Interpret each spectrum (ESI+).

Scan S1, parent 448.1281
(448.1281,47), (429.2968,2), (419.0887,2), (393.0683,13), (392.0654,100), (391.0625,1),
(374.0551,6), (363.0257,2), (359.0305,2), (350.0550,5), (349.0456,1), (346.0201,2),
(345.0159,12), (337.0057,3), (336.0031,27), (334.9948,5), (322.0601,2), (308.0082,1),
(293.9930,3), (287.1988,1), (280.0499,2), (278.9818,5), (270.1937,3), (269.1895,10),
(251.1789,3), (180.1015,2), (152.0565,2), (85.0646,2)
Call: Likely metal adduct ion. tR 4.9 min.

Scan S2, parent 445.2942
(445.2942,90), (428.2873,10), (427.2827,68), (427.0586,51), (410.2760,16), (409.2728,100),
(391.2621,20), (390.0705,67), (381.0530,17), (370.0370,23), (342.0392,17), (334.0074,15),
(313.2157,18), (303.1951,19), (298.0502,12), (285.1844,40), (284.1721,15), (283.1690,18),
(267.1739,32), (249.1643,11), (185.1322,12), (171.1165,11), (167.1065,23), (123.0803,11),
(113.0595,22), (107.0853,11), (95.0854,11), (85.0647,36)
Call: Ion C27H41O5+, likely [M+H]+ of C27H40O5; structure open. tR 4.8 min.
Peak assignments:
  85.0647 C5H9O+
  95.0854 C7H11+
  107.0853 C8H11+
  113.0595 C6H9O2+
  123.0803 C8H11O+
  167.1065 C10H15O2+
  171.1165 C13H15+
  185.1322 C14H17+
  267.1739 C19H23O+
  283.1690 C19H23O2+
  285.1844 C19H25O2+
  303.1951 C19H27O3+
  313.2157 C21H29O2+
  391.2621 C27H35O2+ (3 H2O lost)
  409.2728 C27H37O3+ (2 H2O lost)
  427.2827 C27H39O4+ (H2O lost)
  445.2942 precursor

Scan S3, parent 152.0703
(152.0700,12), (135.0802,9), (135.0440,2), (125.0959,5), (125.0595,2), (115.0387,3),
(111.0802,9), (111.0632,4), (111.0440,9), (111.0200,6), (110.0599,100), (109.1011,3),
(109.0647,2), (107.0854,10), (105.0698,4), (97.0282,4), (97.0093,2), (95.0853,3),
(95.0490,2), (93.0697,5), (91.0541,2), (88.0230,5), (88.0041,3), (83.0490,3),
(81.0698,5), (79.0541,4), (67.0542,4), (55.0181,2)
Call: Ion C8H10NO2+, likely [M+H]+ of C8H9NO2; structure open. tR 5.0 min.
Possible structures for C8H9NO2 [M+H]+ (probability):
  Acetaminophen, CC(=O)Nc1ccc(O)cc1 (0.26)
  N-[(E)-2-(furan-3-yl)ethenyl]acetamide, CC(=O)NC=Cc1ccoc1 (0.18)
  3-Acetamidophenol, CC(=O)Nc1cccc(O)c1 (0.08)
  other (0.48)
Peak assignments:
  67.0542 C5H7+ (C3H3NO2 lost)
  81.0698 C6H9+ (C2HNO2 lost)
  93.0697 C7H9+ (CHNO2 lost)
  110.0599 C6H8NO+ (C2H2O lost)
  111.0440 C6H7O2+ (C2H3N lost)
  152.0700 precursor

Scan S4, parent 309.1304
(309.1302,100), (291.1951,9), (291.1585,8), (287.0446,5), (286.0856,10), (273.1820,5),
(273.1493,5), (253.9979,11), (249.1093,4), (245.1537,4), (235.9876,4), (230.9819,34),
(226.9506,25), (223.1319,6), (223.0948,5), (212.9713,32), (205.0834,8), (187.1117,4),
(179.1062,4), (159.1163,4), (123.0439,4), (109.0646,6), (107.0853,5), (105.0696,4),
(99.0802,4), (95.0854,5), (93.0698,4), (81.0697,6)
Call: Tentative composition C14H22NaO6+. A better scan would help confirm this. tR 4.9 min.

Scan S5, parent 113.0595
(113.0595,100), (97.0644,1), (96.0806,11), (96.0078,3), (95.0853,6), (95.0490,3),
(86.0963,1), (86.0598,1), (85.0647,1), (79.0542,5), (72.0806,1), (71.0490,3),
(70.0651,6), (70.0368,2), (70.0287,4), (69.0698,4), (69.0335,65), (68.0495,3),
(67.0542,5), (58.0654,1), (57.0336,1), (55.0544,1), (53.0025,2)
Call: Tentatively (Hydroxyethyl)methacrylate, C=C(C)C(=O)OCCO (C6H10O3, [M+H-H2O]+). tR 5.0 min.
Possible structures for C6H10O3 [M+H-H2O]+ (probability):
  (Hydroxyethyl)methacrylate, C=C(C)C(=O)OCCO (0.67)
  other (0.33)
Peak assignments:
  67.0542 C5H7+ (CH2O2 lost)
  69.0335 C4H5O+ (C2H4O lost)
  69.0698 C5H9+ (CO2 lost)
  113.0595 precursor

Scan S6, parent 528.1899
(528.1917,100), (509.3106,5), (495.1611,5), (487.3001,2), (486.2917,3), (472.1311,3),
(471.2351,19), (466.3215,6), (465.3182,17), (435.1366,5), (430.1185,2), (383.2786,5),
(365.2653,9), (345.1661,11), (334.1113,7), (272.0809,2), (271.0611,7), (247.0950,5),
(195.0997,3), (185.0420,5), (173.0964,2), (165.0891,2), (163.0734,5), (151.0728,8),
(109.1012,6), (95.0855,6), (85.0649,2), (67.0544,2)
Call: Fragments with one fitting formula: 109.1012 C8H13+, 95.0855 C7H11+, 85.0649 C5H9O+, 67.0544 C5H7+. tR 4.8 min.

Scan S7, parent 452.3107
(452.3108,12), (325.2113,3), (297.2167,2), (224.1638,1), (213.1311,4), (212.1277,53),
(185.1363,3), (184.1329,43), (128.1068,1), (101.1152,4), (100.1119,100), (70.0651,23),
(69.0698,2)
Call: Ion C24H42N3O5+, likely [M+H]+ of C24H41N3O5; structure open. tR 4.8 min.
Peak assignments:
  70.0651 C4H8N+
  100.1119 C6H14N+
  184.1329 C10H18NO2+
  212.1277 C11H18NO3+
  452.3108 precursor

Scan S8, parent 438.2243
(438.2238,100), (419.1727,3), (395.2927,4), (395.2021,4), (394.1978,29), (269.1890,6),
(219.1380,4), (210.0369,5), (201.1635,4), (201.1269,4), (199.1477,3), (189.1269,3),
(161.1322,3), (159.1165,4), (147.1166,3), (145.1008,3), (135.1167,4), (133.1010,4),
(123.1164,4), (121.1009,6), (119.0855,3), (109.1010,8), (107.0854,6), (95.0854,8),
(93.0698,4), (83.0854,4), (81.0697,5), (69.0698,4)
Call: Ion C24H33NNaO5+, likely [M+Na]+ of C24H33NO5; structure open. A better scan would help confirm this. tR 5.0 min.
Peak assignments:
  69.0698 C5H9+
  81.0697 C6H9+
  83.0854 C6H11+
  93.0698 C7H9+
  95.0854 C7H11+
  107.0854 C8H11+
  109.1010 C8H13+
  119.0855 C9H11+
  123.1164 C9H15+
  133.1010 C10H13+
  135.1167 C10H15+
  145.1008 C11H13+
  147.1166 C11H15+
  159.1165 C12H15+
  161.1322 C12H17+
  189.1269 C13H17O+
  199.1477 C15H19+
  201.1269 C14H17O+
  201.1635 C15H21+
  210.0369 C7H9NNaO5+
  219.1380 C14H19O2+
  269.1890 C19H25O+
  394.1978 C22H29NNaO4+ (C2H4O lost)
  438.2238 precursor

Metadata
Species: Alternaria
MS platform: Q Exactive
Extract: ethyl acetate
Material: fungal culture extract
Time: 3 weeks
Method: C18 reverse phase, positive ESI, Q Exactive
Title: Chemical and Genetic Fungal Diversity
Accession: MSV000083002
